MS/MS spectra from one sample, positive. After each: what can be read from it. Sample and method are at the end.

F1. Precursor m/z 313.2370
67.0552=24 = C5H7+
71.0864=54 = C5H11+
81.0707=26 = C6H9+
93.0704=19 = C7H9+
99.0811=50 = C6H11O+
109.1019=18 = C8H13+
141.1277=56 = C9H17O+
163.1123=18 = C11H15O+
169.1222=16 = C10H17O2+
248.9012=17
266.9107=17
277.2168=42 = C18H29O2+ (2 H2O lost)
295.2272=100 = C18H31O3+ (H2O lost)
313.2391=21 = C18H33O4+ (precursor)
Assignment: Ion formula probably C18H33O4+. It comes off at 186 s.
Ranked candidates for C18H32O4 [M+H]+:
0.09 CCCCCC(=O)CCCC(=O)CCCCCCCC(=O)O (in silico)
0.91 other

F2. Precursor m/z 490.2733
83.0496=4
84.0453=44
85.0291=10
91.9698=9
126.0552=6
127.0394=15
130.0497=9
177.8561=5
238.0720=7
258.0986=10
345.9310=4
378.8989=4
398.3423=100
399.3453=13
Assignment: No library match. No formula scored well. Low-mass fragments fit 130.0497 C5H8NO3+, 127.0394 C6H7O3+, 126.0552 C6H8NO2+, 85.0291 C4H5O2+, 84.0453 C4H6NO+. Possible markers: 84.0453 (glutamate or glutamine fragment). It comes off at 135 s.

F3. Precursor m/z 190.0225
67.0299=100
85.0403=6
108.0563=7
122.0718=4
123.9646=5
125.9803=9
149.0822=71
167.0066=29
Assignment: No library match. No formula scored well. Low-mass fragments fit 67.0299 C3H3N2+. It comes off at 457 s.

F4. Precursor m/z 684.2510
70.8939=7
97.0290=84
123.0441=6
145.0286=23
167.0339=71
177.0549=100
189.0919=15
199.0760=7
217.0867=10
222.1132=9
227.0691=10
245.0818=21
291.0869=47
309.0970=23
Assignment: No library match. Ranked ion formulas (unconfirmed): C31H42NO16+ (89% of fragment height). The first would be C31H38O16 as [M+NH4]+. If C31H42NO16+: main product ions: 309.0970 C15H17O7+, 291.0869 C15H15O6+, 245.0818 C14H13O4+, 222.1132 C12H16NO3+, 217.0867 C13H13O3+, 199.0760 C13H11O2+, 189.0919 C12H13O2+, 177.0549 C10H9O3+, 167.0339 C8H7O4+, 145.0286 C9H5O2+, 123.0441 C7H7O2+, 97.0290 C5H5O2+. It comes off at 103 s.

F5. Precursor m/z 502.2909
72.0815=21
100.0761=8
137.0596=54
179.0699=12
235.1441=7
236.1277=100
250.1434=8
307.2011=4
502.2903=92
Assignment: Ion C27H40N3O6+, likely [M+H]+ of C27H39N3O6; structure open. It comes off at 85 s.

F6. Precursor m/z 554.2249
81.0343=83 = C5H5O+
137.0600=73 = C8H9O2+
151.0392=100 = C8H7O3+
157.0653=15 = C11H9O+
175.0756=8 = C11H11O2+
177.0547=9 = C10H9O3+
189.0912=14 = C12H13O2+
203.0707=21 = C12H11O3+
205.0862=63 = C12H13O3+
233.0810=19 = C13H13O4+
286.0833=12 = C16H14O5+•
339.1223=9
357.1338=27 = C20H21O6+
375.1444=41 = C20H23O7+
Assignment: [M+NH4]+ of C26H32O12; a weak lead is COc1cc(C2OCC(C(=O)c3ccc(OC4OC(CO)C(O)C(O)C4O)c(OC)c3)C2CO)ccc1O or something close to it. It comes off at 82 s.
Ranked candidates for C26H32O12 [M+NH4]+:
0.28 1-Hydroxypinoresinol 1-O-glucoside, COc1cc(C2OCC3(OC4OC(CO)C(O)C(O)C4O)C(c4ccc(O)c(OC)c4)OCC23)ccc1O
0.10 COc1cc(C2OCC(C(=O)c3ccc(OC4OC(CO)C(O)C(O)C4O)c(OC)c3)C2CO)ccc1O
0.04 4beta-[(beta-glucopyranosyl)hydroxy]-pinoresinol, COc1cc(C2OC(OC3OC(CO)C(O)C(O)C3O)C3C(c4ccc(O)c(OC)c4)OCC23)ccc1O
0.04 COc1cc(C(=O)C2COC(c3ccc(OC4OC(CO)C(O)C(O)C4O)c(OC)c3)C2CO)ccc1O
0.54 other

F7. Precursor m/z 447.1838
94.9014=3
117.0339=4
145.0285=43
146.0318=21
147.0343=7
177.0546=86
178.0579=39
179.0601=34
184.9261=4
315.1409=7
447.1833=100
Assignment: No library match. No formula scored well. It comes off at 73 s.

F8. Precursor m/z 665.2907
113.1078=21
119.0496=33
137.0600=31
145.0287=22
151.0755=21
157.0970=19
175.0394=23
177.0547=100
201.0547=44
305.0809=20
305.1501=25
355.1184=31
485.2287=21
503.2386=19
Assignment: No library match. No formula scored well. Losses from the precursor: C6H10O5 to 503.2386, C6H12O6 to 485.2287. Low-mass fragments fit 113.1078 C6H13N2+. It comes off at 76 s.

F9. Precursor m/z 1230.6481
85.0291=98 = C4H5O2+
97.0288=14 = C5H5O2+
127.0392=14 = C6H7O3+
129.0549=34 = C6H9O3+
133.1013=11 = C10H13+
147.0651=13 = C6H11O4+
159.1170=15 = C12H15+
163.0604=12 = C6H11O5+
213.1633=12
255.2118=31 = C19H27+
309.1180=27 = C12H21O9+
383.3308=100 = C27H43O+
401.3409=53 = C27H45O2+
545.3803=26
Assignment: [M+NH4]+ of C57H96O27; a weak lead is COC1(CCC(C)COC2OC(CO)C(O)C(O)C2O)OC2CC3C4CCC5CC(OC6OC(COC7OC(C)C(O)C(O)C7O)C(OC7OCC(O)C(O)C7O)C(O)C6OC6OC(CO)C(O)C(O)C6O)CCC5(C)C4CCC3(C)C2C1C or something close to it. Class: Steroids and steroid derivatives. It comes off at 119 s.
Ranked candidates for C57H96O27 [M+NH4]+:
0.23 COC1(CCC(C)COC2OC(CO)C(O)C(O)C2O)OC2CC3C4CCC5CC(OC6OC(COC7OC(C)C(O)C(O)C7O)C(OC7OCC(O)C(O)C7O)C(O)C6OC6OC(CO)C(O)C(O)C6O)CCC5(C)C4CCC3(C)C2C1C
0.16 COC1(CCC(C)COC2OC(CO)C(O)C(O)C2O)OC2CC3C4CCC5CC(OC6OC(CO)C(OC7OC(CO)C(O)C(OC8OCC(O)C(O)C8O)C7O)C(O)C6OC6OC(C)C(O)C(O)C6O)CCC5(C)C4CCC3(C)C2C1C
0.09 CC1OC(OCC2OC(OC3CCC4(C)C(CCC5C4CCC4(C)C5CC5OC(O)(CCC(C)(C)COC6OC(CO)C(O)C(O)C6O)C(C)C54)C3)C(OC3OC(CO)C(O)C(O)C3O)C(O)C2OC2OCC(O)C(O)C2O)C(O)C(O)C1O
0.09 CC(CCC1(O)OC2CC3C4CCC5CC(OC6OC(CO)C(OC7OC(C)C(OC8OC(C)C(O)C(O)C8O)C(O)C7O)C(O)C6OC6OC(C)C(O)C(O)C6O)C(O)CC5(C)C4CCC3(C)C2C1C)COC1OC(CO)C(O)C(O)C1O
0.43 other

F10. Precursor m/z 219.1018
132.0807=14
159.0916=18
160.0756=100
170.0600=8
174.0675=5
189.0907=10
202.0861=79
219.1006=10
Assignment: Ion formula C13H15O3+; adduct and structure open. A better scan would help confirm this. Much of the strong signal is not assigned to this ion. It comes off at 75 s.

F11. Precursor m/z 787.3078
69.0342=10 = C4H5O+
85.0289=17 = C4H5O2+
121.0649=86 = C8H9O+
201.0541=100
265.0863=21 = C17H13O3+
282.0874=27
291.0636=10
297.1112=36
323.0907=66
364.1170=15 = C18H20O8+•
460.1742=45 = C24H28O9+•
488.1697=18
650.2224=76 = C34H36NO12+
787.3036=22 = C42H47N2O13+ (precursor)
Assignment: Ion C42H47N2O13+, likely [M+H]+ of C42H46N2O13; structure open. It comes off at 115 s.

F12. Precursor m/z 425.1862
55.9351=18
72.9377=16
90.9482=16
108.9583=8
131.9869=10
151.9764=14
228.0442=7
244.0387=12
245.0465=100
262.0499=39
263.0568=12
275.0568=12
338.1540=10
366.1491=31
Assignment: Reads as iron adduct ion (FeC17H38N2O4Cl+). It comes off at 180 s.

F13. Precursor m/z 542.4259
57.0707=22 = C4H9+
71.0862=18 = C5H11+
73.0655=7 = C4H9O+
85.1016=13 = C6H13+
89.0603=100 = C4H9O2+
91.9694=7
117.0919=5 = C6H13O2+
133.0859=40 = C6H13O3+
177.1121=7 = C8H17O4+
371.2280=14 = C16H35O9+
525.3995=26 = C27H57O9+ (NH3 lost)
542.4267=24 = C27H60NO9+ (precursor)
Assignment: [M+NH4]+ of C27H56O9; a weak lead is CCCCCCCCCCCOCCOCCOCCOCCOCCOCCOCCOCCO or something close to it. It comes off at 297 s.
Ranked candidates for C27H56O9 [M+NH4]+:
0.59 CCCCCCCCCCCOCCOCCOCCOCCOCCOCCOCCOCCO
0.41 other

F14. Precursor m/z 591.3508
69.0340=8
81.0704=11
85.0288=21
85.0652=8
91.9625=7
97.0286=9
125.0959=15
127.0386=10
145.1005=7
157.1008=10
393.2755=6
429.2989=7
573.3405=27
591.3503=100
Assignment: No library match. No formula scored well. Losses from the precursor: H2O to 573.3405, C6H10O5 to 429.2989. Low-mass fragments fit 97.0286 C5H5O2+, 85.0652 C5H9O+, 85.0288 C4H5O2+, 81.0704 C6H9+, 69.0340 C4H5O+. It comes off at 126 s.

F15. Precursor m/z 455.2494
55.0552=7 = C4H7+
57.0709=13 = C4H9+
69.0345=8 = C4H5O+
69.0708=100 = C5H9+
73.0293=9 = C3H5O2+
83.0864=46 = C6H11+
85.0290=23 = C4H5O2+
97.0290=17 = C5H5O2+
125.1330=10 = C9H17+
143.1433=78 = C9H19O+
161.1542=17 = C9H21O2+
238.3010=6
247.2717=6
252.1526=6
Assignment: Ion C20H39O11+, likely [M+H]+ of C20H38O11; structure open. It comes off at 102 s.

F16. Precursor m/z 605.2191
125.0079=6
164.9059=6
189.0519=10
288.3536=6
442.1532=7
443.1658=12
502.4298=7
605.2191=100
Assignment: Ion formula probably C28H38NaO13+. Another ion of the same compound would help confirm this. It comes off at 90 s.

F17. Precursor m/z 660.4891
57.0707=20 = C4H9+
71.0863=24 = C5H11+
73.0654=6 = C4H9O+
85.1017=19 = C6H13+
87.0446=6 = C4H7O2+
89.0602=100 = C4H9O2+
107.0703=7 = C4H11O3+
133.0858=30 = C6H13O3+
177.1113=6
273.2410=10
480.8330=4
551.4315=5
643.4582=17
660.4877=45 = C32H70NO12+ (precursor)
Assignment: [M+NH4]+ of C32H66O12; a weak lead is CCCCCCCCCCOCCOCCOCCOCCOCCOCCOCCOCCOCCOCCOCCO or something close to it. It comes off at 277 s.
Ranked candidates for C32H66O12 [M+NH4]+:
0.59 CCCCCCCCCCOCCOCCOCCOCCOCCOCCOCCOCCOCCOCCOCCO
0.41 other

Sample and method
Source: Solanum tuberosum
Acquired on: Orbitrap
Material: tuber skin (periderm)
Extract: methanol with 1% acetic acid
